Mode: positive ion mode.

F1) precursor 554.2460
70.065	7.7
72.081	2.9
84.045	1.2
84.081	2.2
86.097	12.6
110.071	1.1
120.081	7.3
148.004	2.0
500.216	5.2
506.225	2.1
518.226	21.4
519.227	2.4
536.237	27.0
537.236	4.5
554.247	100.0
Losses from the precursor: H2O to 536.237, 2 H2O to 518.226, 3 H2O to 500.216. Small ions: 120.081 C8H10N+, 86.097 C5H12N+, 84.081 C5H10N+, 72.081 C4H10N+, 70.065 C4H8N+. Often a marker: 120.081 (phenylalanine immonium), 86.097 (leucine or isoleucine immonium), 70.065 (proline immonium); isomers are possible. No formula scored well. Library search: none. Elutes at 219 s.

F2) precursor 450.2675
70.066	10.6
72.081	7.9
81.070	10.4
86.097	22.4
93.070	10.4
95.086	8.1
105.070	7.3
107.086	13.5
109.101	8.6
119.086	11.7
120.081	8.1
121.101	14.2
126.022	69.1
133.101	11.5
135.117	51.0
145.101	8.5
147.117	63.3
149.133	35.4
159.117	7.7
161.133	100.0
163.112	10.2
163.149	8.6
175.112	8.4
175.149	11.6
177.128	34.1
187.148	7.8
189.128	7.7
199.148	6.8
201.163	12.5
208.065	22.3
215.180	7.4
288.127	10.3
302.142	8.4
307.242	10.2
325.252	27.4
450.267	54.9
Tentatively CC(CC(=O)NCCS(=O)(=O)O)C1CCC2C3C(O)CC4CC(O)CCC4(C)C3CCC12C or a related isomer (C25H43NO6S, [M+H-2H2O]+). Class: Steroids and steroid derivatives. Confidence 0.68. Elutes at 220 s.
Peaks:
450.267 C25H40NO4S+ (precursor)
325.252 C23H33O+
307.242 C23H31+
302.142 C14H24NO4S+
288.127 C13H22NO4S+
215.180 C16H23+
208.065 C7H14NO4S+
201.163 C15H21+
199.148 C15H19+
189.128 C13H17O+
187.148 C14H19+
177.128 C12H17O+
175.149 C13H19+
175.112 C12H15O+
163.149 C12H19+
163.112 C11H15O+
161.133 C12H17+
159.117 C12H15+
149.133 C11H17+
147.117 C11H15+
145.101 C11H13+
135.117 C10H15+
133.101 C10H13+
126.022 C2H8NO3S+
121.101 C9H13+
120.081 C8H10N+
119.086 C9H11+
109.101 C8H13+
107.086 C8H11+
105.070 C8H9+
95.086 C7H11+
93.070 C7H9+
86.097 C5H12N+
81.070 C6H9+
72.081 C4H10N+
70.066 C4H8N+

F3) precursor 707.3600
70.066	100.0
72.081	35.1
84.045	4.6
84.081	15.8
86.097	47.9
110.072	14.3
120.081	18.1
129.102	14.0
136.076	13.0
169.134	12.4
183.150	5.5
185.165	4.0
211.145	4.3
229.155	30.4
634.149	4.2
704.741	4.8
Ion formula probably C31H52N6NaO11+. This ion alone may not settle the call. Confidence 0.72. Elutes at 221 s.
Peaks:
229.155 C11H21N2O3+
185.165 C10H21N2O+
183.150 C10H19N2O+
169.134 C9H17N2O+
136.076 C8H10NO+
120.081 C8H10N+
110.072 C5H8N3+
86.097 C5H12N+
84.081 C5H10N+
84.045 C4H6NO+
72.081 C4H10N+
70.066 C4H8N+

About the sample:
Sample origin: Mus musculus
Instrument: Q Exactive
Extract: methanol-water (1:1)
Method: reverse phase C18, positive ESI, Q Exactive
Material: ileum
Project: ABX 3D Mouse Plates 1-16
MassIVE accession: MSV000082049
